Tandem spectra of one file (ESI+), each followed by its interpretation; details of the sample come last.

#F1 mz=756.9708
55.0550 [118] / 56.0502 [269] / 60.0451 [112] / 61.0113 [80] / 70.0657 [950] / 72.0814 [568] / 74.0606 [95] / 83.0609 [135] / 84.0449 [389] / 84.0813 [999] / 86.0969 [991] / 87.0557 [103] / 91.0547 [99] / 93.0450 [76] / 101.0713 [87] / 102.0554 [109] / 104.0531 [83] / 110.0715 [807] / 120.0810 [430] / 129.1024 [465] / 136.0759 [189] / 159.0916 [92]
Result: Fragments with one fitting formula: 159.0916 C10H11N2+, 120.0810 C8H10N+, 110.0715 C5H8N3+, 102.0554 C4H8NO2+, 101.0713 C4H9N2O+, 93.0450 C5H5N2+, 91.0547 C7H7+, 87.0557 C3H7N2O+, 86.0969 C5H12N+, 84.0813 C5H10N+, 84.0449 C4H6NO+, 83.0609 C4H7N2+, 74.0606 C3H8NO+, 72.0814 C4H10N+, 70.0657 C4H8N+, 60.0451 C2H6NO+, 56.0502 C3H6N+, 55.0550 C4H7+. Observed at 5.9 min.

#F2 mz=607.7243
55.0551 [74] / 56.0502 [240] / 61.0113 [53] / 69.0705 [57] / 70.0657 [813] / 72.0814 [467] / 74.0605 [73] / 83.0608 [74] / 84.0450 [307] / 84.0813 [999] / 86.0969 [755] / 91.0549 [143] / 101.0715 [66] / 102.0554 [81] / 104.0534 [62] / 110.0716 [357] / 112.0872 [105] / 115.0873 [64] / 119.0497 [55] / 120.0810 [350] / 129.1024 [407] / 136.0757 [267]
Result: Fragments with one fitting formula: 120.0810 C8H10N+, 115.0873 C5H11N2O+, 112.0872 C5H10N3+, 110.0716 C5H8N3+, 102.0554 C4H8NO2+, 101.0715 C4H9N2O+, 91.0549 C7H7+, 86.0969 C5H12N+, 84.0813 C5H10N+, 84.0450 C4H6NO+, 83.0608 C4H7N2+, 74.0605 C3H8NO+, 72.0814 C4H10N+, 70.0657 C4H8N+, 69.0705 C5H9+, 56.0502 C3H6N+, 55.0551 C4H7+. Observed at 5.9 min.

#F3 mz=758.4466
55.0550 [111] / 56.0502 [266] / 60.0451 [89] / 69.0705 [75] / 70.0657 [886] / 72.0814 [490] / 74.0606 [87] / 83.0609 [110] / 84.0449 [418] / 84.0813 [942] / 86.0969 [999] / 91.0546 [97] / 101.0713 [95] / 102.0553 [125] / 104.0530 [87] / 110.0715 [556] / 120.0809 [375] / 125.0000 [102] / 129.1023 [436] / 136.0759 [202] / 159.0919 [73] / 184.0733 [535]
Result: Fragments with one fitting formula: 159.0919 C10H11N2+, 120.0809 C8H10N+, 110.0715 C5H8N3+, 102.0553 C4H8NO2+, 101.0713 C4H9N2O+, 91.0546 C7H7+, 86.0969 C5H12N+, 84.0813 C5H10N+, 84.0449 C4H6NO+, 83.0609 C4H7N2+, 74.0606 C3H8NO+, 72.0814 C4H10N+, 70.0657 C4H8N+, 69.0705 C5H9+, 60.0451 C2H6NO+, 56.0502 C3H6N+, 55.0550 C4H7+. Observed at 5.9 min.

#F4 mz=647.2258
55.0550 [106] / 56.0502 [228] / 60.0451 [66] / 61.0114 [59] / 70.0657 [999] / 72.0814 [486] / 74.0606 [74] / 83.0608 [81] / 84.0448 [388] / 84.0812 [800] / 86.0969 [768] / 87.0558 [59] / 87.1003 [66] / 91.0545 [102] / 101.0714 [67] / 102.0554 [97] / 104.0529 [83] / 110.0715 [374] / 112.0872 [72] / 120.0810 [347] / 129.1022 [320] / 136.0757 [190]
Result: Fragments with one fitting formula: 120.0810 C8H10N+, 112.0872 C5H10N3+, 110.0715 C5H8N3+, 102.0554 C4H8NO2+, 101.0714 C4H9N2O+, 91.0545 C7H7+, 87.0558 C3H7N2O+, 86.0969 C5H12N+, 84.0812 C5H10N+, 84.0448 C4H6NO+, 83.0608 C4H7N2+, 74.0606 C3H8NO+, 72.0814 C4H10N+, 70.0657 C4H8N+, 60.0451 C2H6NO+, 56.0502 C3H6N+, 55.0550 C4H7+. Observed at 5.9 min.

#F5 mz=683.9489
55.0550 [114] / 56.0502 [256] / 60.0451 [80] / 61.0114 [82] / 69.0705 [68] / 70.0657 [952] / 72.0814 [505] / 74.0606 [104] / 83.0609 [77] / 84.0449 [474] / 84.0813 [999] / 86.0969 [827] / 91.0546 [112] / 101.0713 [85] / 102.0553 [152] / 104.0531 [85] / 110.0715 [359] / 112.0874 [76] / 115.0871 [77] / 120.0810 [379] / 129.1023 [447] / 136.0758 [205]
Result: Fragments with one fitting formula: 120.0810 C8H10N+, 115.0871 C5H11N2O+, 110.0715 C5H8N3+, 102.0553 C4H8NO2+, 101.0713 C4H9N2O+, 91.0546 C7H7+, 86.0969 C5H12N+, 84.0813 C5H10N+, 84.0449 C4H6NO+, 83.0609 C4H7N2+, 74.0606 C3H8NO+, 72.0814 C4H10N+, 70.0657 C4H8N+, 69.0705 C5H9+, 60.0451 C2H6NO+, 56.0502 C3H6N+, 55.0550 C4H7+. Observed at 6.0 min.

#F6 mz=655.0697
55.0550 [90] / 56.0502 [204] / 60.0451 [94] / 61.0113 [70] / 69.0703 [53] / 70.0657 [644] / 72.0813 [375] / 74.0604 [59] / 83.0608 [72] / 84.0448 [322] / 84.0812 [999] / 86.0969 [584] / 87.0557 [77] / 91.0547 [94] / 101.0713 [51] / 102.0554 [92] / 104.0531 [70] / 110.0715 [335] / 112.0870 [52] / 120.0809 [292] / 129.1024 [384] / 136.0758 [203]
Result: Fragments with one fitting formula: 120.0809 C8H10N+, 112.0870 C5H10N3+, 110.0715 C5H8N3+, 102.0554 C4H8NO2+, 101.0713 C4H9N2O+, 91.0547 C7H7+, 87.0557 C3H7N2O+, 86.0969 C5H12N+, 84.0812 C5H10N+, 84.0448 C4H6NO+, 83.0608 C4H7N2+, 74.0604 C3H8NO+, 72.0813 C4H10N+, 70.0657 C4H8N+, 69.0703 C5H9+, 60.0451 C2H6NO+, 56.0502 C3H6N+, 55.0550 C4H7+. Observed at 6.0 min.

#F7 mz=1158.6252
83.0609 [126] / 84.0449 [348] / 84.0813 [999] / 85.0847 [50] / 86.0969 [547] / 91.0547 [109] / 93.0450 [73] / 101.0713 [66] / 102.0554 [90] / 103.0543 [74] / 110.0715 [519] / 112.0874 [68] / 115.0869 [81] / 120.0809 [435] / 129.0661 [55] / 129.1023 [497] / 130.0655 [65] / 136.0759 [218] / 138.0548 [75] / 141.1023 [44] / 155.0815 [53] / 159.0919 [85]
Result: Fragments with one fitting formula: 159.0919 C10H11N2+, 130.0655 C9H8N+, 129.0661 C5H9N2O2+, 120.0809 C8H10N+, 115.0869 C5H11N2O+, 110.0715 C5H8N3+, 103.0543 C8H7+, 102.0554 C4H8NO2+, 101.0713 C4H9N2O+, 93.0450 C5H5N2+, 91.0547 C7H7+, 86.0969 C5H12N+, 84.0813 C5H10N+, 84.0449 C4H6NO+, 83.0609 C4H7N2+. Observed at 6.0 min.

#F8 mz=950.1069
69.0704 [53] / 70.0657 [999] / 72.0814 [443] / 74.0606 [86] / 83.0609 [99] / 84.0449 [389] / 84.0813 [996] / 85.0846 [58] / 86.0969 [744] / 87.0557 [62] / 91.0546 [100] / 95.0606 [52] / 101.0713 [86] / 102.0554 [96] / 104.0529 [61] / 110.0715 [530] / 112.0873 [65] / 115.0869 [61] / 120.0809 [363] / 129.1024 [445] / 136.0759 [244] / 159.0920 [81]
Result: Fragments with one fitting formula: 159.0920 C10H11N2+, 120.0809 C8H10N+, 115.0869 C5H11N2O+, 112.0873 C5H10N3+, 110.0715 C5H8N3+, 102.0554 C4H8NO2+, 101.0713 C4H9N2O+, 95.0606 C5H7N2+, 91.0546 C7H7+, 87.0557 C3H7N2O+, 86.0969 C5H12N+, 84.0813 C5H10N+, 84.0449 C4H6NO+, 83.0609 C4H7N2+, 74.0606 C3H8NO+, 72.0814 C4H10N+, 70.0657 C4H8N+, 69.0704 C5H9+. Observed at 6.0 min.

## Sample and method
Organism: Golden Syrian hamster
Mass spectrometer: Q Exactive Plus
Material: gut
Method: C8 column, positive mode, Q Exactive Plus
Treatment: no antibiotics
Health: uninfected
Project: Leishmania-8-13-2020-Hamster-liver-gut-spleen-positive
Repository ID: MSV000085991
